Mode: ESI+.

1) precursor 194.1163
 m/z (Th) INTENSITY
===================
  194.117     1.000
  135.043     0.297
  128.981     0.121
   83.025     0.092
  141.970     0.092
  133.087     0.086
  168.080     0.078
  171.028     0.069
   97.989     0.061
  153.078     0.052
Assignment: Best ion formula, uncertain: C11H16NO2+. A better scan would help confirm this. Observed at 302 s.

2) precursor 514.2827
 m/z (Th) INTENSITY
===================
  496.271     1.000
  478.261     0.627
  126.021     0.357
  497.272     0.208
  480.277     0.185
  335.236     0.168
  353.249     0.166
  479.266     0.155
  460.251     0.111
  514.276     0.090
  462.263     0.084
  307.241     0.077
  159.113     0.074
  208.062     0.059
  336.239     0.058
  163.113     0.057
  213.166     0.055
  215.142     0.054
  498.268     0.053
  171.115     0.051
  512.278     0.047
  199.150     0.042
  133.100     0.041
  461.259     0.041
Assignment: Assigned ions: 496.271 C26H42NO6S+, 478.261 C26H40NO5S+. Ion C26H44NO7S+, likely [M+H]+ of C26H43NO7S; structure open. Likely class: Steroids and steroid derivatives. Observed at 331 s.
Ranked candidates for C26H43NO7S [M+H]+: CC(CCC(=O)NCCS(=O)(=O)O)C1CCC2C3C(=O)C(O)C4CC(O)CCC4(C)C3CCC12C (in silico), p=0.11; 7-oxo-taurodeoxycholate, CC(CCC(=O)NCCS(=O)(=O)O)C1CCC2C3C(=O)CC4CC(O)CCC4(C)C3CC(O)C12C, p=0.09; none of these, p=0.80

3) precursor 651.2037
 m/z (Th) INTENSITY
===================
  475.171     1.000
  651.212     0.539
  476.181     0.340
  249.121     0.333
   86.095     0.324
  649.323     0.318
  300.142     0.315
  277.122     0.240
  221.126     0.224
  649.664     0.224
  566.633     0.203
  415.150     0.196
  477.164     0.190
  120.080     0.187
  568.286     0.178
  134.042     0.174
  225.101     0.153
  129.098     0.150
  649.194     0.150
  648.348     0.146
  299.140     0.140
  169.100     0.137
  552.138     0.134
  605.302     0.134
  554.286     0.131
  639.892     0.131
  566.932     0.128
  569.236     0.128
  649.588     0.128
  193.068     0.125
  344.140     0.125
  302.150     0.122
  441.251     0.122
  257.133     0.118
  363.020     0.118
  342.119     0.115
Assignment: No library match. Candidate ion formulas, none certain: C29H35N2O15+ 0.09. Losses from the precursor: C6H8O6 to 475.171. Low-mass fragments fit 169.100 C13H13+, 120.080 C8H10N+, 86.095 C5H12N+. Commonly read as 120.080 (phenylalanine immonium), 86.095 (leucine or isoleucine immonium), though other structures fit. Observed at 315 s.

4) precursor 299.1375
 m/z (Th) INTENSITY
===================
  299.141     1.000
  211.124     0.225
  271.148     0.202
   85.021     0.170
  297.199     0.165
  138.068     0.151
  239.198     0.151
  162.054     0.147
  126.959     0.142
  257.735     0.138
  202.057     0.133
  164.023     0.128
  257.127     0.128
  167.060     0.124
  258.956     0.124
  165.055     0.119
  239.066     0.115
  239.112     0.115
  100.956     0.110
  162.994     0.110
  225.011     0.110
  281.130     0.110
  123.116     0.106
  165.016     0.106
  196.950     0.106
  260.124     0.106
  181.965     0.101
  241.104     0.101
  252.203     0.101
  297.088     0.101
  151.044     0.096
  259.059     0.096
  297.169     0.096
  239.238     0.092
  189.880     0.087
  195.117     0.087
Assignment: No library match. Formula: undetermined. Losses from the precursor: C2H2O to 257.127. Low-mass fragments fit 123.116 C9H15+. Observed at 311 s.

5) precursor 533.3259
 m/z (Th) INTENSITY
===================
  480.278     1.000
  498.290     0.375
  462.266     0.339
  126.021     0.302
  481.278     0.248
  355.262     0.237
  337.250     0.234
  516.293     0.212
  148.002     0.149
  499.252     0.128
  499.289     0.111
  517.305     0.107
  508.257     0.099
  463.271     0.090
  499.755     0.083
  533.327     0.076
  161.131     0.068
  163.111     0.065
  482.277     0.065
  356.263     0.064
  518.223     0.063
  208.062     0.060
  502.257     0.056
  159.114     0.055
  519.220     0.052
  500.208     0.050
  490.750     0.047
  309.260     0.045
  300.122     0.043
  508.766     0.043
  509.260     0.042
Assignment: Fragment formulas: 516.293 C26H46NO7S+, 462.266 C26H40NO4S+, 355.262 C24H35O2+, 126.021 C2H8NO3S+. Ion formula C26H49N2O7S+; adduct and structure open. Observed at 325 s.

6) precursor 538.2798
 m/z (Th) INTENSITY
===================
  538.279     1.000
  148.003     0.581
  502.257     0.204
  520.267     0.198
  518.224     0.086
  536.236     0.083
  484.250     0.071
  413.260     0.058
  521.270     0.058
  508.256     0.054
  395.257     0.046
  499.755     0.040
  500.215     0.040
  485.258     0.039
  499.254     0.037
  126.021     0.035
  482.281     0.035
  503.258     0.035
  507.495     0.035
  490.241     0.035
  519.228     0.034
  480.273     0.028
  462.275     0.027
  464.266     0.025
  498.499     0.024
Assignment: Ion formula C26H45NNaO7S+; adduct and structure open. Likely class: Steroids and steroid derivatives. A better scan would help confirm this. Observed at 323 s.

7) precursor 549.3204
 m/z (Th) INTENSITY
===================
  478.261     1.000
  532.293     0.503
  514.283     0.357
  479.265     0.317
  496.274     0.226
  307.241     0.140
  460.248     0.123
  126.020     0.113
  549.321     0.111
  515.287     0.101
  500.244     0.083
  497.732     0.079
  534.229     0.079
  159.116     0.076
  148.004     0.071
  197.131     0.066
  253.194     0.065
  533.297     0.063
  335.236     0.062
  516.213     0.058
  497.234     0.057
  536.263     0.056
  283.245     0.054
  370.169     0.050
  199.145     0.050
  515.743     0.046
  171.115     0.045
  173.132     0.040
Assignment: Fragments: 532.293 C26H46NO8S+, 478.261 C26H40NO5S+. Best ion formula, uncertain: C26H49N2O8S+. Observed at 330 s.
Ranked candidates for C26H45NO8S [M+NH4]+: CC(CC(O)C(=O)NCCS(=O)(=O)O)C1CCC2C3C(O)CC4CC(O)CCC4(C)C3CC(O)C12C, p=0.23; none of these, p=0.77

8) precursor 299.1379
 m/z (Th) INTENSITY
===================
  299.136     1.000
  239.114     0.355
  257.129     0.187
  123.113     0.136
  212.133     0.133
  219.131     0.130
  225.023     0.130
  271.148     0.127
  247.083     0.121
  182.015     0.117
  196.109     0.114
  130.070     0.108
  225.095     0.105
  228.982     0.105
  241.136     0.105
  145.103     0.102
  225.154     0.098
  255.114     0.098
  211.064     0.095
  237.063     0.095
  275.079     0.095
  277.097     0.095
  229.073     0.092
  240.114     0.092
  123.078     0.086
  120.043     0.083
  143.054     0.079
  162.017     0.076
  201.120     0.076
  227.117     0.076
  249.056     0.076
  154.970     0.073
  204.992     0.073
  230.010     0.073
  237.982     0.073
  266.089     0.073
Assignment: Best ion formula, uncertain: C17H19N2O3+. A better scan would help confirm this. Much of the strong signal is not assigned to this ion. Observed at 316 s.

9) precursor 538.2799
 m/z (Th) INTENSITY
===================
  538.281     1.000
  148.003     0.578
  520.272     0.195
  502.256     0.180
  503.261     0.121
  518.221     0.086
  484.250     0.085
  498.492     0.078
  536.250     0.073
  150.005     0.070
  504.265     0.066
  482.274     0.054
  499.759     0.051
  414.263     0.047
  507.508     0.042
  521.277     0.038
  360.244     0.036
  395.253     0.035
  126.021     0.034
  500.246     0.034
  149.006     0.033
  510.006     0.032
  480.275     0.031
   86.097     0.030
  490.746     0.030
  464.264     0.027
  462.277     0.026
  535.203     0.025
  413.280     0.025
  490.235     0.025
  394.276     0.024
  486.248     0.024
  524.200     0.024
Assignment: Main product ions: 462.277 C24H41NNaO6+, 413.280 C25H42NaOS+, 148.003 C2H7NNaO3S+, 126.021 C2H8NO3S+, 86.097 C5H12N+. Ion formula C26H45NNaO7S+; adduct and structure open. Observed at 322 s.

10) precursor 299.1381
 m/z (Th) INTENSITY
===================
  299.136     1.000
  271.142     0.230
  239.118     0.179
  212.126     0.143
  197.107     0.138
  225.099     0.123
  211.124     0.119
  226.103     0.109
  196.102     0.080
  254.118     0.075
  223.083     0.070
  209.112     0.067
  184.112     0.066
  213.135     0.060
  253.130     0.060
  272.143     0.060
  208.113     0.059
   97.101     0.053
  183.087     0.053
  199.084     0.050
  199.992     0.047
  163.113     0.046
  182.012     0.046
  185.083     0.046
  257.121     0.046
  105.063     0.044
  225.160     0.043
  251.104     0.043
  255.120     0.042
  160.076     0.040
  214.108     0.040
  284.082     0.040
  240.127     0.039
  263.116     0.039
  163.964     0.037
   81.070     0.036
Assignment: Main product ions: 271.142 C16H19N2O2+, 197.107 C13H13N2+, 184.112 C13H14N+. Ion C17H19N2O3+, likely [M+H]+ of C17H18N2O3; structure open. Observed at 320 s.

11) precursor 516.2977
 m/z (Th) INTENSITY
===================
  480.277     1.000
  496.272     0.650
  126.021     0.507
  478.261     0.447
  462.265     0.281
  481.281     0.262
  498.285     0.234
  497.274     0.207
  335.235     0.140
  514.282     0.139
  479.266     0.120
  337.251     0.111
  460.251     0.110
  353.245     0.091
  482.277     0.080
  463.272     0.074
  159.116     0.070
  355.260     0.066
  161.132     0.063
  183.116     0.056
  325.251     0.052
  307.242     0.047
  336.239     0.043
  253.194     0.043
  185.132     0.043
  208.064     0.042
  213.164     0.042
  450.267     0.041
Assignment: Fragments: 498.285 C26H44NO6S+, 480.277 C26H42NO5S+, 462.265 C26H40NO4S+, 126.021 C2H8NO3S+. [M+H]+ of C26H45NO7S; probably taurohyocholic acid, CC(CCC(=O)NCCS(=O)(=O)O)C1CCC2C3C(O)C(O)C4CC(O)CCC4(C)C3CCC12C or a near isomer. Likely class: Steroids and steroid derivatives. Observed at 328 s.
Ranked candidates for C26H45NO7S [M+H]+: taurohyocholic acid, CC(CCC(=O)NCCS(=O)(=O)O)C1CCC2C3C(O)C(O)C4CC(O)CCC4(C)C3CCC12C, p=0.15; CC(CCC(=O)NCCS(=O)(=O)O)C1CCC2C3CC(O)C4CC(O)CCC4(C)C3CC(O)C12C, p=0.05; CC(CCC(=O)NCCS(=O)(=O)O)C1CCC2C3(O)CCC4CC(O)CCC4(C)C3CC(O)C12C, p=0.03; none of these, p=0.77

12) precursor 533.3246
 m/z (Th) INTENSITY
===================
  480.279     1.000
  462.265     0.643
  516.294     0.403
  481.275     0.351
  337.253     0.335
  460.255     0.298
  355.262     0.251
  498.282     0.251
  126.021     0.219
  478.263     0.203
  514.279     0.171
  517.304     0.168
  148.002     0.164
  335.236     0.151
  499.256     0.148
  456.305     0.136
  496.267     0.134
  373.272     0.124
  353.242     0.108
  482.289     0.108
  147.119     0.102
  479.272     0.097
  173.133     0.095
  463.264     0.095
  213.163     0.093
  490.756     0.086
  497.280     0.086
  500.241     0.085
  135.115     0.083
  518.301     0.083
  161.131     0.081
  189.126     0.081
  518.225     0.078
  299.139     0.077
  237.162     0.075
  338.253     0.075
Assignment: Fragments: 516.294 C26H46NO7S+, 462.265 C26H40NO4S+, 337.253 C21H37OS+. Ion formula C26H49N2O7S+; adduct and structure open. Likely class: Steroids and steroid derivatives. Observed at 320 s.

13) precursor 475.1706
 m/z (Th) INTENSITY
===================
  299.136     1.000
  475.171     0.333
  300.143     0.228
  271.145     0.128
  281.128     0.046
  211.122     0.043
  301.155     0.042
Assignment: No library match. Candidate ion formulas, none certain: C23H27N2O9+ 0.24. Losses from the precursor: C6H8O6 to 299.136. Observed at 313 s.

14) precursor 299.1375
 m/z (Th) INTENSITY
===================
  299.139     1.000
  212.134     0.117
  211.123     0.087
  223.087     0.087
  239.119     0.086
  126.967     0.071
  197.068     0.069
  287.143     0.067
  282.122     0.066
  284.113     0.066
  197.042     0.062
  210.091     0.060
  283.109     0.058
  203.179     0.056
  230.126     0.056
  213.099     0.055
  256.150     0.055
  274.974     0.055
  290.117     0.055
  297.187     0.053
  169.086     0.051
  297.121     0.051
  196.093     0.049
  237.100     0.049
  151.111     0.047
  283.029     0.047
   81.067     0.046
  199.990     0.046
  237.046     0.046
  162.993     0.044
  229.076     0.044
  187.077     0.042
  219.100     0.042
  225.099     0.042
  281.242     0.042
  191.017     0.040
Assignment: Ion formula C17H19N2O3+; adduct and structure open. A better scan would help confirm this. Observed at 321 s.

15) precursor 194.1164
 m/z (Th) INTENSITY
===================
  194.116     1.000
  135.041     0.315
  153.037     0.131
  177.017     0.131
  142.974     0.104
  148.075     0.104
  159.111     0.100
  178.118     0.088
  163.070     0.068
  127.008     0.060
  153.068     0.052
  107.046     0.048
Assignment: Best ion formula, uncertain: C11H16NO2+. A better scan would help confirm this. Observed at 317 s.

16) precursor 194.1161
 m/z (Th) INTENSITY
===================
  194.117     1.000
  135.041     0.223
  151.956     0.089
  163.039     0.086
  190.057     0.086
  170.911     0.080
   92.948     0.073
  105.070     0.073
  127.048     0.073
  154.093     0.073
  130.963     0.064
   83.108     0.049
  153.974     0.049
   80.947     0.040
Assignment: Best ion formula, uncertain: C11H16NO2+. A better scan would help confirm this. Observed at 306 s.

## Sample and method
Species: Mus musculus
Mass spectrometer: Bruker impact HD (Q-TOF)
Preparation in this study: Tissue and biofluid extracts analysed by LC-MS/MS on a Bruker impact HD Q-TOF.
Run details: time: embryonic day 17.5
Title: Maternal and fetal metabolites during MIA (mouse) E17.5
